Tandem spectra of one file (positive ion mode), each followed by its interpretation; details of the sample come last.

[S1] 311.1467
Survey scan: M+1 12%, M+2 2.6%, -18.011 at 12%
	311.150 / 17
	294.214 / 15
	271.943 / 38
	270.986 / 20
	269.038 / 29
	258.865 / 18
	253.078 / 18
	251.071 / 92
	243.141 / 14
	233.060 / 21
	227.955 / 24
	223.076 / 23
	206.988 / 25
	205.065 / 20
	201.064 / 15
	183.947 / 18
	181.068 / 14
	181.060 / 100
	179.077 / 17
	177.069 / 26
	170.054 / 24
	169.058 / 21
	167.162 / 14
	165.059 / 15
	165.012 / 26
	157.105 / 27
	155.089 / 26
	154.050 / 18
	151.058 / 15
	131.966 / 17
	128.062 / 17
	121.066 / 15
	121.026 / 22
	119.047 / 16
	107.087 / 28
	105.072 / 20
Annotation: Tentative composition C16H23O6+. A better scan would help confirm this. Some main peaks are unassigned, so the spectrum may be mixed. RT 4.1 min. Energy setting: 15.

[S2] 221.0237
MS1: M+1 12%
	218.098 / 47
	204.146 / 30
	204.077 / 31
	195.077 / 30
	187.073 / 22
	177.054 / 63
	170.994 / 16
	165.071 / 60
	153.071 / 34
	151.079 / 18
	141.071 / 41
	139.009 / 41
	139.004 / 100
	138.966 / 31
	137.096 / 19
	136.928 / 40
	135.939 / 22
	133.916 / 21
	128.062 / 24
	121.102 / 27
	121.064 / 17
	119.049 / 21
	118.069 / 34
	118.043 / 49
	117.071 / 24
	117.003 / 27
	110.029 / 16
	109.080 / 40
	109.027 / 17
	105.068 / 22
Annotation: Not annotated. RT 4.2 min. Energy setting: 15.

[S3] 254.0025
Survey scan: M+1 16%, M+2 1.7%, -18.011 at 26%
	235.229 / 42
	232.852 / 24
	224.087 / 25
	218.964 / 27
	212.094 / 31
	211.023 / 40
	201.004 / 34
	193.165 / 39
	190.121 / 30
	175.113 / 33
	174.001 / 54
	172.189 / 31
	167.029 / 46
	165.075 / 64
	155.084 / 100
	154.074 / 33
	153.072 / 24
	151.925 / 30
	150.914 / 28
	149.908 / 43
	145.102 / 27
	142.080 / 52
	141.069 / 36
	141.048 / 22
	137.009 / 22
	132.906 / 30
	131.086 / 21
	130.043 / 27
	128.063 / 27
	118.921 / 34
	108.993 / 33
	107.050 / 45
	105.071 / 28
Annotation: Unassigned. RT 4.2 min. Energy setting: 15.

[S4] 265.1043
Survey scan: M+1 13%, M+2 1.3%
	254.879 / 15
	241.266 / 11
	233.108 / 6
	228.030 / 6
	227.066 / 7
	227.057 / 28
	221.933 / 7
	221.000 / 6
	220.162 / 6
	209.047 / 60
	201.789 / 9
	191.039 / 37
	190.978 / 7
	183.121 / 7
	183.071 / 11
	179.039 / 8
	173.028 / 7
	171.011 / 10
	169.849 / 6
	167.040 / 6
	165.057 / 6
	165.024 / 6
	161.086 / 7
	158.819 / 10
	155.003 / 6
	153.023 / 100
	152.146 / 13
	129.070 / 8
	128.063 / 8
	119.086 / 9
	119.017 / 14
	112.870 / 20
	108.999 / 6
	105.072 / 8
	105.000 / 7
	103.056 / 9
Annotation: Small ions: 129.070 C10H9+, 119.086 C9H11+. RT 4.2 min. Energy setting: 15.

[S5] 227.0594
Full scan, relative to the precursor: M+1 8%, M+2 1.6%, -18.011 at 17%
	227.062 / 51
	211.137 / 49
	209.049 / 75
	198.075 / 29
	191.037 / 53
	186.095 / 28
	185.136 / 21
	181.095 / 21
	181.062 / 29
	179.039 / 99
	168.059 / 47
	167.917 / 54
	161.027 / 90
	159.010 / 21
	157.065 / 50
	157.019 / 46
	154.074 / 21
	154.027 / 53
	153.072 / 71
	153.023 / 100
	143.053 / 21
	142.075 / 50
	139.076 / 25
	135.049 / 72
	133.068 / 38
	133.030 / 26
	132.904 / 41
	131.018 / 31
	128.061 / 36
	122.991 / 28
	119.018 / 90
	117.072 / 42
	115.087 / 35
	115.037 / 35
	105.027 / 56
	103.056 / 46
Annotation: [M+H]+ of C8H10N4O2S; best candidate, uncertain: OCC(O)CSc1ncnc2[nH]cnc12. RT 4.2 min. Energy setting: 15.

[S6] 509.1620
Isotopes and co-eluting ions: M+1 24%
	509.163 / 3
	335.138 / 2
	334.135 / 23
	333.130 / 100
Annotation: Tentative composition C22H30NaO12+. Confidence 0.85. RT 4.2 min. Energy setting: 15.
Fragment ions: 333.130 C16H22NaO6+ (C6H8O6 lost); 509.163 C22H30NaO12+ precursor

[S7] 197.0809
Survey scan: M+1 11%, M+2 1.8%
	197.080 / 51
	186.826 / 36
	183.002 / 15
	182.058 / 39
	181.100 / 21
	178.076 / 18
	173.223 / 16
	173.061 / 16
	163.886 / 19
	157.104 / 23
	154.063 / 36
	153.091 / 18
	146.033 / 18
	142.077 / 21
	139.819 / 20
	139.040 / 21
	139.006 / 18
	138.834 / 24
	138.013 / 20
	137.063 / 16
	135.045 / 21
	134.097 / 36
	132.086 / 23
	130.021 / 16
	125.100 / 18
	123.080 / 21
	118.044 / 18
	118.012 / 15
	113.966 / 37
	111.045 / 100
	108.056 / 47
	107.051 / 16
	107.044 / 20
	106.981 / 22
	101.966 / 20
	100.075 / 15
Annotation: Ion formula C10H13O4+; adduct and structure open. Some main peaks are unassigned, so the spectrum may be mixed. RT 4.3 min. Energy setting: 15.

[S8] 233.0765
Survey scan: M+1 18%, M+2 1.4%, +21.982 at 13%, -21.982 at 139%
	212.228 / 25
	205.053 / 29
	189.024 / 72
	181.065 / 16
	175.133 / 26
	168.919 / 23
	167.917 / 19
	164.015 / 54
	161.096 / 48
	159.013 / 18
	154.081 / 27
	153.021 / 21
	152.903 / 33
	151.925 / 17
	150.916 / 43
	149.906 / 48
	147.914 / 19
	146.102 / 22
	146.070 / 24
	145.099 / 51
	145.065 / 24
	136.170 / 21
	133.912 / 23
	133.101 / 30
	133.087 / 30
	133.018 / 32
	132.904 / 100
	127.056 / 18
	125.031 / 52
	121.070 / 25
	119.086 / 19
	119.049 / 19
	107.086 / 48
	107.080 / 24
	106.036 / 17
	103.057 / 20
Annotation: Small ions: 119.086 C9H11+, 107.086 C8H11+. RT 4.3 min. Energy setting: 15.

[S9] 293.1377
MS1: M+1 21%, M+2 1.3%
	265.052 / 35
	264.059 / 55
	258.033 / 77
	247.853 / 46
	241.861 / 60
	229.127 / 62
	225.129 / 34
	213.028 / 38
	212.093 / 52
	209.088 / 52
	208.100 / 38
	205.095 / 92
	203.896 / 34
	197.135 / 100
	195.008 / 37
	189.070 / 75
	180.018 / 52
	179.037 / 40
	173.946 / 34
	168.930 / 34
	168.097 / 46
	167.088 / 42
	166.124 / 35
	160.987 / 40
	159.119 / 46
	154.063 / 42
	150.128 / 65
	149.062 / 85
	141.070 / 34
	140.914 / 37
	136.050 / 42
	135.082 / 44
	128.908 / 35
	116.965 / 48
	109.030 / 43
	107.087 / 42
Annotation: Tentative composition C16H21O5+. A better scan would help confirm this. Some main peaks are unassigned, so the spectrum may be mixed. RT 4.3 min. Energy setting: 15.

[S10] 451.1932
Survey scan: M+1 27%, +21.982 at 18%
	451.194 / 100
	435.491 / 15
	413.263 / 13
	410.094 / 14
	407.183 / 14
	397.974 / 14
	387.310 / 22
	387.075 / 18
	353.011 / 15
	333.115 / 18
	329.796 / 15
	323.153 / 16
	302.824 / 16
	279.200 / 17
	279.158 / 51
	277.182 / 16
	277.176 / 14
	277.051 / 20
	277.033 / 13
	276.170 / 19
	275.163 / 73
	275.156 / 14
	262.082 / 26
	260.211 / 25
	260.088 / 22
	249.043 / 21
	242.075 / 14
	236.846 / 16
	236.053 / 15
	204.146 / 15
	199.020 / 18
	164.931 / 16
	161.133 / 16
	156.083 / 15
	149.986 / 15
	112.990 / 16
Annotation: Losses from the precursor: C6H8O6 to 275.163. Small ions: 161.133 C12H17+. RT 4.3 min. Energy setting: 15.

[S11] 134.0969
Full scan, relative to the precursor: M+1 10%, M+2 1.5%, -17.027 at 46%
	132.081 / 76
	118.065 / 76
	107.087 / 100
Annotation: Ion C9H12N+, likely [M+H]+ of C9H11N; structure open. Confidence 0.74. RT 4.3 min. Energy setting: 15.
Ranked candidates for C9H11N [M+H]+: 2-prop-2-enylhexa-2,5-dienenitrile, C=CCC=C(C#N)CC=C, p=9%; 2-Methylindoline, CC1Cc2ccccc2N1, p=5%; none of these, p=86%
Fragment ions: 107.087 C8H11+ (HCN lost); 118.065 C8H8N+ (CH4 lost)

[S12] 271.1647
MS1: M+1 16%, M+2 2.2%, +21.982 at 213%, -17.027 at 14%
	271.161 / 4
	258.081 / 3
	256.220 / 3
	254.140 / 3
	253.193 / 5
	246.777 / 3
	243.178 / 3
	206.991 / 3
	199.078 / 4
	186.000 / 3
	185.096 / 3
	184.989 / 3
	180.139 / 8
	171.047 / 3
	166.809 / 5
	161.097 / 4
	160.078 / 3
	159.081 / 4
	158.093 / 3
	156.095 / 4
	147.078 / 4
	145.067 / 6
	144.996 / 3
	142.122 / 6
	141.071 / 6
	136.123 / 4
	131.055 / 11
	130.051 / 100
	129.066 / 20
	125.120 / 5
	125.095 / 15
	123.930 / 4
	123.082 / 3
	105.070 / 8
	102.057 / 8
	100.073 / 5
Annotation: Ion C13H23N2O4+, likely [M+H]+ of C13H22N2O4; structure open. Class: Carboxylic acids and derivatives. Confidence 0.87. RT 4.4 min. Energy setting: 15.
Fragment ions: 105.070 C8H9+ (C5H14N2O4 lost); 125.095 C8H13O+ (C5H10N2O3 lost); 129.066 C5H9N2O2+ (C8H14O2 lost); 130.051 C5H8NO3+ (C8H15NO lost); 141.071 C11H9+ (C2H14N2O4 lost); 142.122 C8H16NO+ (C5H7NO3 lost); 147.078 C5H11N2O3+ (C8H12O lost); 161.097 C11H13O+ (C2H10N2O3 lost); 180.139 C11H18NO+ (C2H5NO3 lost)

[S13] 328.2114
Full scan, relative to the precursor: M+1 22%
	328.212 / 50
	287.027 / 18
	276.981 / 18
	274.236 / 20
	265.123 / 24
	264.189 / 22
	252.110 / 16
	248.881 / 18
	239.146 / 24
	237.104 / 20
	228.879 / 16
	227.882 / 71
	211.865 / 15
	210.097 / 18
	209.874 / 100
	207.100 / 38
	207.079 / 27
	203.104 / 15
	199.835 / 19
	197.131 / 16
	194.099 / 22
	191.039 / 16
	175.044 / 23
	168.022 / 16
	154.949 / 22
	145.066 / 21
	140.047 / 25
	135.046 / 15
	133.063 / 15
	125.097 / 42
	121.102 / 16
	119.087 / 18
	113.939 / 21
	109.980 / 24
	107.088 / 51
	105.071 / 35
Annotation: Tentative composition C17H30NO5+. This spectrum alone may not be enough to confirm it. Some main peaks are unassigned, so the spectrum may be mixed. RT 4.4 min. Energy setting: 15.

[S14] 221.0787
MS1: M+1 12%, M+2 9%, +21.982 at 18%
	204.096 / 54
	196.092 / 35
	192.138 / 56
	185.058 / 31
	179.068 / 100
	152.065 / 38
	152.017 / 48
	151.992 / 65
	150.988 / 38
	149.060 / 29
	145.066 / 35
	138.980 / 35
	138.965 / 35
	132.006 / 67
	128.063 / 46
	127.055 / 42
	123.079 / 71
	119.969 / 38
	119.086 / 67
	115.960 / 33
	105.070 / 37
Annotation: Tentative composition C12H13O4+. Another ion of the same compound would help confirm this. Some main peaks are unassigned, so the spectrum may be mixed. RT 4.5 min. Energy setting: 15.

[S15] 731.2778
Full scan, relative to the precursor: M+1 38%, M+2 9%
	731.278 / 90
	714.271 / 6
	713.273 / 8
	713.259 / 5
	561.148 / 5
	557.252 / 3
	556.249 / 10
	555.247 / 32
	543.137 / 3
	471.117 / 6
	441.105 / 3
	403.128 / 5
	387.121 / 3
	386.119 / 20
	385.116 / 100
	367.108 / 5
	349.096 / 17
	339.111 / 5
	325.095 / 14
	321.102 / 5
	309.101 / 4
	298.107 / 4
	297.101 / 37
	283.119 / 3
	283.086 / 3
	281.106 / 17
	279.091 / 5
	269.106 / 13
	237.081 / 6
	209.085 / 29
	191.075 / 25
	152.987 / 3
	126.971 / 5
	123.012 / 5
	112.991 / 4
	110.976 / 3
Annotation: Losses from the precursor: C6H8O6 to 555.247. RT 4.5 min. Energy setting: 15.

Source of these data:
Acquired on: Waters SYNAPT G2-S
